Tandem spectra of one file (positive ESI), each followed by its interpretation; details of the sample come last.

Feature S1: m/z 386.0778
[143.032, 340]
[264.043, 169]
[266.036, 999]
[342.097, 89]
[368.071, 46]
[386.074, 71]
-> Candidate ion formulas, none certain: C19H17NO6P+ (100% of fragment height). It comes off at 275 s.

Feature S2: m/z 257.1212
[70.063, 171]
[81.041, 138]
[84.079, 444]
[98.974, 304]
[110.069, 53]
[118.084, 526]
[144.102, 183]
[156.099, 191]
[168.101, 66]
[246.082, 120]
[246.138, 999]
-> Small ions: 118.084 C5H12NO2+, 84.079 C5H10N+. It comes off at 277 s.

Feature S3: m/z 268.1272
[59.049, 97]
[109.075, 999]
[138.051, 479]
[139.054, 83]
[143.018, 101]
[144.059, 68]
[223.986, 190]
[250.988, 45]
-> Small ions: 59.049 C3H7O+. Candidate ion formulas, none certain: C12H18N3O4+ (59% of fragment height). It comes off at 270 s.

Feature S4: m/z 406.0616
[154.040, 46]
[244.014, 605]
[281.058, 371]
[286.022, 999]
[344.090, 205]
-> Candidate ion formulas, none certain: C15H20NO8S2+ (100% of fragment height). It comes off at 272 s.

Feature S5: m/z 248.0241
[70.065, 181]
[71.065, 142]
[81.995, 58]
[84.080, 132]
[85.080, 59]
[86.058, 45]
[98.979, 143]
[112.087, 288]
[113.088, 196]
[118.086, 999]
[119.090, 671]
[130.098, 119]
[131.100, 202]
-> Small ions: 70.065 C4H8N+. It comes off at 271 s.

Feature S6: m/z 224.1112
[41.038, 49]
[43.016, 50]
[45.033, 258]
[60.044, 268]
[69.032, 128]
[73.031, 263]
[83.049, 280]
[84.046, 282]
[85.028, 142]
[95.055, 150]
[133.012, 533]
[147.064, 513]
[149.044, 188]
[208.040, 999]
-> Small ions: 60.044 C2H6NO+, 45.033 C2H5O+. It comes off at 272 s.

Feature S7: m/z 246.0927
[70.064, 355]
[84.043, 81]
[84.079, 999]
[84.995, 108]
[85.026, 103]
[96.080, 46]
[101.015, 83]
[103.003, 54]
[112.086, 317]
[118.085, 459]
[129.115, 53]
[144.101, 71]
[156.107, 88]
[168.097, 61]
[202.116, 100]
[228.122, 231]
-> Small ions: 118.085 C5H12NO2+, 84.079 C5H10N+, 70.064 C4H8N+. It comes off at 271 s.

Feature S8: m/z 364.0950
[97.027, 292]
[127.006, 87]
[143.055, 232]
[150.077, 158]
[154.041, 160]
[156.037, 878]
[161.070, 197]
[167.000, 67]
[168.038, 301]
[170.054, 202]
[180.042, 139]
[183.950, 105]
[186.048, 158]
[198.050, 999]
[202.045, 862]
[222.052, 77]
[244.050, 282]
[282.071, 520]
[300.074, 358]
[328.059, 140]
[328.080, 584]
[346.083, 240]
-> Tentative composition C15H21ClNO7+. What was isolated is the M+2 isotope of that ion. It comes off at 270 s.

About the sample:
Study design: Metabolites in vinegar were profiled by UPLC-QTOF-MS.
Preparation in this study: UPLC-QTOF-MS of vinegar, positive mode.
Method: positive mode UPLC-QTOF
Run type: pooled QC
Study: Analysis of metabolites in vinegar using UPLC-Qtof-MS
